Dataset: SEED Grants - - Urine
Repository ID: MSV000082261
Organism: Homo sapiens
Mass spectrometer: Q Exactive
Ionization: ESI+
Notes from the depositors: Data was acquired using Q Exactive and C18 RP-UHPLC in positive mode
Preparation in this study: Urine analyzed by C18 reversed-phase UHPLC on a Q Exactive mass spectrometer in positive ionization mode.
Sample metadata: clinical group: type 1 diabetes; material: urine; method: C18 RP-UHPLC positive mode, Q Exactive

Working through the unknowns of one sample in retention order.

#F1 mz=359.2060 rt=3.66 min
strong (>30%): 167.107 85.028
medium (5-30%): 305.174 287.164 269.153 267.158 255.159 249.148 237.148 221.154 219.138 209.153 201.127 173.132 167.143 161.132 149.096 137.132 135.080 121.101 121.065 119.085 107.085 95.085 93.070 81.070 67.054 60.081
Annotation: C18H31O7+; most likely C18H30O7 as [M+H]+. No structure assigned. (p = 0.79).
Peaks: 67.054 = C5H7+ | 81.070 = C6H9+ | 85.028 = C4H5O2+ | 93.070 = C7H9+ | 95.085 = C7H11+ | 107.085 = C8H11+ | 119.085 = C9H11+ | 121.065 = C8H9O+ | 121.101 = C9H13+ | 135.080 = C9H11O+ | 137.132 = C10H17+ | 149.096 = C10H13O+ | 161.132 = C12H17+ | 167.107 = C10H15O2+ | 167.143 = C11H19O+ | 173.132 = C13H17+ | 209.153 = C13H21O2+ | 221.154 = C14H21O2+ | 237.148 = C14H21O3+ | 249.148 = C15H21O3+ | 255.159 = C14H23O4+ | 267.158 = C15H23O4+ loss of C3H8O3 | 269.153 = C18H21O2+ loss of H10O5 | 287.164 = C18H23O3+ loss of H8O4 | 305.174 = C18H25O4+ loss of 3 H2O

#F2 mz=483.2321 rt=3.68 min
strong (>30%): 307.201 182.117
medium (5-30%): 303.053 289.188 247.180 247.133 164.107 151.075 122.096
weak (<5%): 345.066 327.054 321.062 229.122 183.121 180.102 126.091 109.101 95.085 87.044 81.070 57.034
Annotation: Mass differences fit C6H8O6 to 307.201. By mass alone: 122.096 C8H12N+. Formula candidates: C23H35N2O9+ 0.37.

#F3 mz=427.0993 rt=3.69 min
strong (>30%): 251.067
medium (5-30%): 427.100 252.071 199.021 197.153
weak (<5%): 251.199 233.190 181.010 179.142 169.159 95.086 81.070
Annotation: [M+Na]+ of C20H20O9; a weak lead is Resveratrol-3-O-glucuronide, O=C(O)C1OC(Oc2cc(O)cc(C=Cc3ccc(O)cc3)c2)C(O)C(O)C1O or something close to it. (p = 0.51).
Peaks: 181.010 = C6H6NaO5+ | 199.021 = C6H8NaO6+ | 251.067 = C14H12NaO3+ | 427.100 = precursor
Chance of each structure for C20H20O9 [M+Na]+: 0.51 Resveratrol-3-O-glucuronide, O=C(O)C1OC(Oc2cc(O)cc(C=Cc3ccc(O)cc3)c2)C(O)C(O)C1O | 0.17 Resveratrol 4'-O-glucuronide, O=C(O)C1OC(Oc2ccc(C=Cc3cc(O)cc(O)c3)cc2)C(O)C(O)C1O | 0.32 none of these

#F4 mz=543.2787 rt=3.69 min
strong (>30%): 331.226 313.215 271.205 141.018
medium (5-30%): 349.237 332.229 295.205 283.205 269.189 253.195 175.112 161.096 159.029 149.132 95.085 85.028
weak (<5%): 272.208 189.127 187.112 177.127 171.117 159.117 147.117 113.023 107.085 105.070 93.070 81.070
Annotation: [M+H]+ of C27H42O11; a weak lead is Cortolone-3-glucuronide, CC12CC(OC3OC(C(=O)O)C(O)C(O)C3O)CCC1CCC1C2C(=O)CC2(C)C1CCC2(O)C(O)CO or something close to it. Class: Steroids and steroid derivatives. (p = 0.50).
Peaks: 81.070 = C6H9+ | 85.028 = C4H5O2+ | 95.085 = C7H11+ | 107.085 = C8H11+ | 141.018 = C6H5O4+ | 149.132 = C11H17+ | 159.029 = C6H7O5+ | 161.096 = C11H13O+ | 175.112 = C12H15O+ | 253.195 = C19H25+ | 269.189 = C19H25O+ | 271.205 = C19H27O+ | 283.205 = C20H27O+ | 295.205 = C21H27O+ | 313.215 = C21H29O2+ | 331.226 = C21H31O3+ | 349.237 = C21H33O4+
Chance of each structure for C27H42O11 [M+H]+: 0.16 CC12CCC(OC3OC(C(=O)O)C(O)C(O)C3O)CC1CCC1C2C(=O)CC2(C)C1CCC2(O)C(O)CO | 0.07 Cortolone-3-glucuronide, CC12CC(OC3OC(C(=O)O)C(O)C(O)C3O)CCC1CCC1C2C(=O)CC2(C)C1CCC2(O)C(O)CO | 0.04 CC12CCC(O)CC1CCC1C2C(O)CC2(C)C1CCC2(O)C(=O)COC1OC(C(=O)O)C(O)C(O)C1O | 0.73 none of these

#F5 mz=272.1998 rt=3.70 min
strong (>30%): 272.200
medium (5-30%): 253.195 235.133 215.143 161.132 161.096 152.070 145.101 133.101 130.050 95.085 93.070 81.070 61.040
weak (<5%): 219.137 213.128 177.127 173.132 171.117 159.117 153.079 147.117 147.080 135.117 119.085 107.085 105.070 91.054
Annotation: By mass alone: 173.132 C13H17+, 171.117 C13H15+, 161.132 C12H17+, 159.117 C12H15+, 147.117 C11H15+, 145.101 C11H13+, 135.117 C10H15+, 133.101 C10H13+, 119.085 C9H11+, 107.085 C8H11+, 105.070 C8H9+, 95.085 C7H11+, 93.070 C7H9+, 91.054 C7H7+, 81.070 C6H9+.

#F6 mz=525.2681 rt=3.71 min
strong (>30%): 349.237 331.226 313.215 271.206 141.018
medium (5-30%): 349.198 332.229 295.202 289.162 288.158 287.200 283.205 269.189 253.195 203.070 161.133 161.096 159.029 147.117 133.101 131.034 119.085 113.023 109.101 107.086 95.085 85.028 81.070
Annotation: [M+H]+ of C27H40O10; a weak lead is CC12CC(=O)C3C(CCC4CC(O)CCC43C)C1CCC2C(=O)COC1OC(C(=O)O)C(O)C(O)C1O or something close to it. (p = 0.50).
Peaks: 81.070 = C6H9+ | 85.028 = C4H5O2+ | 95.085 = C7H11+ | 107.086 = C8H11+ | 109.101 = C8H13+ | 113.023 = C5H5O3+ | 119.085 = C9H11+ | 131.034 = C5H7O4+ | 133.101 = C10H13+ | 141.018 = C6H5O4+ | 147.117 = C11H15+ | 159.029 = C6H7O5+ | 161.096 = C11H13O+ | 161.133 = C12H17+ | 203.070 = C12H11O3+ | 253.195 = C19H25+ | 269.189 = C19H25O+ | 271.206 = C19H27O+ | 283.205 = C20H27O+ | 287.200 = C19H27O2+ | 313.215 = C21H29O2+ | 331.226 = C21H31O3+ | 349.237 = C21H33O4+
Chance of each structure for C27H40O10 [M+H]+: 0.28 CC12CC(=O)C3C(CCC4CC(O)CCC43C)C1CCC2C(=O)COC1OC(C(=O)O)C(O)C(O)C1O | 0.72 none of these

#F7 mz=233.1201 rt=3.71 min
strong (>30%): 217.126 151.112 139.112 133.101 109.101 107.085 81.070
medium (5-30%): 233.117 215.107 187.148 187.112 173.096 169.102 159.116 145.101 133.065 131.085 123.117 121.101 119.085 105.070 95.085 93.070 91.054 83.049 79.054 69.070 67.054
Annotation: Ion formula probably C11H21O3S+. The call may need more than this one scan. (p = 0.68).
Peaks: 67.054 = C5H7+ | 69.070 = C5H9+ | 79.054 = C6H7+ | 81.070 = C6H9+ | 83.049 = C5H7O+ | 91.054 = C7H7+ | 93.070 = C7H9+ | 95.085 = C7H11+ | 105.070 = C8H9+ | 107.085 = C8H11+ | 109.101 = C8H13+ | 119.085 = C9H11+ | 121.101 = C9H13+ | 123.117 = C9H15+ | 131.085 = C10H11+ | 133.065 = C9H9O+ | 133.101 = C10H13+ | 139.112 = C9H15O+ loss of C2H6O2S | 145.101 = C11H13+ loss of H8O3S | 151.112 = C10H15O+ loss of CH6O2S

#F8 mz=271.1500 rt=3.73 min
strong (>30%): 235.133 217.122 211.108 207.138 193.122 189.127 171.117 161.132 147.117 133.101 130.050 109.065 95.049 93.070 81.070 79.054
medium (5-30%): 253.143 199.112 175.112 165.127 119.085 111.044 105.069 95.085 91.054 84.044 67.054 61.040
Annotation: By mass alone: 171.117 C13H15+, 161.132 C12H17+, 147.117 C11H15+, 133.101 C10H13+, 119.085 C9H11+, 105.069 C8H9+, 95.085 C7H11+, 93.070 C7H9+, 91.054 C7H7+, 81.070 C6H9+, 79.054 C6H7+, 67.054 C5H7+.

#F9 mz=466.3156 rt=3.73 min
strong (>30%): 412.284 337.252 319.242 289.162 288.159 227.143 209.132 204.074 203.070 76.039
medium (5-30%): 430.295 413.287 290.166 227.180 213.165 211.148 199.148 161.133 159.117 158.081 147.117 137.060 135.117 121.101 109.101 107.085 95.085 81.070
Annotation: [M+H]+ of C26H43NO6; best candidate, uncertain: glycocholic acid, CC(CCC(=O)NCC(=O)O)C1CCC2C3C(O)CC4CC(O)CCC4(C)C3CC(O)C12C. Class: Steroids and steroid derivatives. (p = 0.53).
Peaks: 76.039 = C2H6NO2+ | 81.070 = C6H9+ | 95.085 = C7H11+ | 107.085 = C8H11+ | 109.101 = C8H13+ | 121.101 = C9H13+ | 135.117 = C10H15+ | 137.060 = C8H9O2+ | 147.117 = C11H15+ | 158.081 = C7H12NO3+ | 159.117 = C12H15+ | 161.133 = C12H17+ | 199.148 = C15H19+ | 203.070 = C12H11O3+ | 209.132 = C16H17+ | 211.148 = C16H19+ | 213.165 = C16H21+ | 227.143 = C16H19O+ | 227.180 = C17H23+ | 319.242 = C24H31+ | 337.252 = C24H33O+ | 412.284 = C26H38NO3+ loss of 3 H2O | 430.295 = C26H40NO4+ loss of 2 H2O
Chance of each structure for C26H43NO6 [M+H]+: 0.53 glycocholic acid, CC(CCC(=O)NCC(=O)O)C1CCC2C3C(O)CC4CC(O)CCC4(C)C3CC(O)C12C | 0.07 CC(CCC(=O)NCC(=O)O)C1CCC2C3(O)CCC4CC(O)CCC4(C)C3CC(O)C12C | 0.06 glycohyocholic acid, CC(CCC(=O)NCC(=O)O)C1CCC2C3C(O)C(O)C4CC(O)CCC4(C)C3CCC12C | 0.34 none of these

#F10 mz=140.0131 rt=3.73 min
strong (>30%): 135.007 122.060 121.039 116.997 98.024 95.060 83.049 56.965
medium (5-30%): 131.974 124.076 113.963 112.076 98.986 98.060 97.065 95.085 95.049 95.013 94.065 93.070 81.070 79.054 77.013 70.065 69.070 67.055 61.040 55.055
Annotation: Not annotated.

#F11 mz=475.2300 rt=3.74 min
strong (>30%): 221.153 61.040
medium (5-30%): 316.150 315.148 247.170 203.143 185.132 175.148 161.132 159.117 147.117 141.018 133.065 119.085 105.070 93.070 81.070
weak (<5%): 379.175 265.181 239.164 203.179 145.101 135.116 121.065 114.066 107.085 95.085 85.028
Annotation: By mass alone: 161.132 C12H17+, 159.117 C12H15+, 147.117 C11H15+, 119.085 C9H11+, 105.070 C8H9+, 93.070 C7H9+, 81.070 C6H9+.

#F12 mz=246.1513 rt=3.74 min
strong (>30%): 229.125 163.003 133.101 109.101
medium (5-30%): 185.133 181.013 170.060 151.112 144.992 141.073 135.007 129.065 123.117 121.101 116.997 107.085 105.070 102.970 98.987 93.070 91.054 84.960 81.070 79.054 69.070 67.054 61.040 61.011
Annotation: C12H24NO2S+; most likely C12H20O2S as [M+NH4]+. No structure assigned. (p = 0.77).
Peaks: 61.011 = C2H5S+ | 67.054 = C5H7+ | 69.070 = C5H9+ | 79.054 = C6H7+ | 81.070 = C6H9+ | 91.054 = C7H7+ | 93.070 = C7H9+ | 105.070 = C8H9+ | 107.085 = C8H11+ | 109.101 = C8H13+ | 121.101 = C9H13+ | 123.117 = C9H15+ | 133.101 = C10H13+ | 141.073 = C8H13S+ | 151.112 = C10H15O+ loss of C2H9NOS | 229.125 = C12H21O2S+ loss of NH3

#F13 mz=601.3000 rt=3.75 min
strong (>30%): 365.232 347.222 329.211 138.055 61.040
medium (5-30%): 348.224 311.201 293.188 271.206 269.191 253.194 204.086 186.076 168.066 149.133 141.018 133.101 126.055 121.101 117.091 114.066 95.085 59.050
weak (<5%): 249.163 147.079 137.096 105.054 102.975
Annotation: By mass alone: 168.066 C8H10NO3+, 149.133 C11H17+, 133.101 C10H13+, 126.055 C6H8NO2+, 121.101 C9H13+, 114.066 C4H8N3O+, 95.085 C7H11+, 59.050 C3H7O+.

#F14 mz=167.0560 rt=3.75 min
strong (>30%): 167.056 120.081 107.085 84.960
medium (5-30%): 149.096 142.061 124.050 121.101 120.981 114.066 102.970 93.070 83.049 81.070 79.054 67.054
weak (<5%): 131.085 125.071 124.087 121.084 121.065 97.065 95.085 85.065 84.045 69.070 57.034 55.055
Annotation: C6H7N4O2+; most likely C6H6N4O2 as [M+H]+. No structure assigned. Some main peaks are unassigned, so the spectrum may be mixed.

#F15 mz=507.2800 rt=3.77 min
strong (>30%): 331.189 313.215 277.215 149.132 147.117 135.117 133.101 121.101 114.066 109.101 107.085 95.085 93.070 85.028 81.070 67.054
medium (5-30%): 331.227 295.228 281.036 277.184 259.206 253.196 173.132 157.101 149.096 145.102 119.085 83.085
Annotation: By mass alone: 173.132 C13H17+, 157.101 C12H13+, 149.132 C11H17+, 149.096 C10H13O+, 147.117 C11H15+, 145.102 C11H13+, 135.117 C10H15+, 133.101 C10H13+, 121.101 C9H13+, 119.085 C9H11+, 114.066 C4H8N3O+, 109.101 C8H13+, 107.085 C8H11+, 95.085 C7H11+, 93.070 C7H9+, 85.028 C4H5O2+, 83.085 C6H11+, 81.070 C6H9+, 67.054 C5H7+. Formula candidates: C25H39N4O7+ 0.10.

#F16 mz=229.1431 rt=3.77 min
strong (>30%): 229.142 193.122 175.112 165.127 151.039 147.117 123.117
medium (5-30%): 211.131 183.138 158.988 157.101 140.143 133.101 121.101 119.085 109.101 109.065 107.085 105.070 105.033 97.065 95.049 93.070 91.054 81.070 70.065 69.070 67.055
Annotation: Probably FA 12:2;O2, C12H20O4, as [M+H]+. (p = 0.73).
Peaks: 67.055 = C5H7+ | 69.070 = C5H9+ | 81.070 = C6H9+ | 91.054 = C7H7+ | 93.070 = C7H9+ | 95.049 = C6H7O+ | 97.065 = C6H9O+ | 105.033 = C7H5O+ | 105.070 = C8H9+ | 107.085 = C8H11+ | 109.065 = C7H9O+ | 109.101 = C8H13+ | 119.085 = C9H11+ | 121.101 = C9H13+ | 123.117 = C9H15+ | 133.101 = C10H13+ loss of C2H8O4 | 147.117 = C11H15+ loss of CH6O4 | 157.101 = C12H13+ loss of H8O4 | 165.127 = C11H17O+ loss of CH2O2 + H2O | 175.112 = C12H15O+ loss of 3 H2O | 183.138 = C11H19O2+ loss of CH2O2 | 193.122 = C12H17O2+ loss of 2 H2O | 229.142 = precursor

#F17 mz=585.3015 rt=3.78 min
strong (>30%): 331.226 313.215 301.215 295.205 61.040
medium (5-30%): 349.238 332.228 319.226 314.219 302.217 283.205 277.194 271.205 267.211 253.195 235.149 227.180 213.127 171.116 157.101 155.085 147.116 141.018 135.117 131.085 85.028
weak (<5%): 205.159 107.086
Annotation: By mass alone: 171.116 C13H15+, 157.101 C12H13+, 155.085 C12H11+, 147.116 C11H15+, 141.018 C6H5O4+, 135.117 C10H15+, 131.085 C10H11+, 85.028 C4H5O2+. Formula candidates: C28H45N2O11+ 0.27.

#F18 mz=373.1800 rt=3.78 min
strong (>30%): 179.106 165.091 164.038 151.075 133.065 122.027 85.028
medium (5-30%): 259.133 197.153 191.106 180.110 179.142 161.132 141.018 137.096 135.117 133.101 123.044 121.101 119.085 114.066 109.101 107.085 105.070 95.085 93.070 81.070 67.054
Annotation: By mass alone: 161.132 C12H17+, 135.117 C10H15+, 133.101 C10H13+, 123.044 C7H7O2+, 121.101 C9H13+, 119.085 C9H11+, 114.066 C4H8N3O+, 109.101 C8H13+, 107.085 C8H11+, 105.070 C8H9+, 95.085 C7H11+, 93.070 C7H9+, 85.028 C4H5O2+, 81.070 C6H9+, 67.054 C5H7+.

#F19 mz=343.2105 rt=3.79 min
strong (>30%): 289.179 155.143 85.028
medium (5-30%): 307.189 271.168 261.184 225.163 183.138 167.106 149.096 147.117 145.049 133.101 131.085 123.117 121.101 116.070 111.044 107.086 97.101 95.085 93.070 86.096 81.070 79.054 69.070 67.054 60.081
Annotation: Mass differences fit 2 H2O to 307.189, 3 H2O to 289.179. By mass alone: 155.143 C10H19O+, 147.117 C11H15+, 133.101 C10H13+, 131.085 C10H11+, 123.117 C9H15+, 121.101 C9H13+, 116.070 C5H10NO2+, 111.044 C6H7O2+, 107.086 C8H11+, 97.101 C7H13+, 95.085 C7H11+, 93.070 C7H9+, 86.096 C5H12N+, 85.028 C4H5O2+, 81.070 C6H9+, 79.054 C6H7+, 69.070 C5H9+, 67.054 C5H7+, 60.081 C3H10N+.
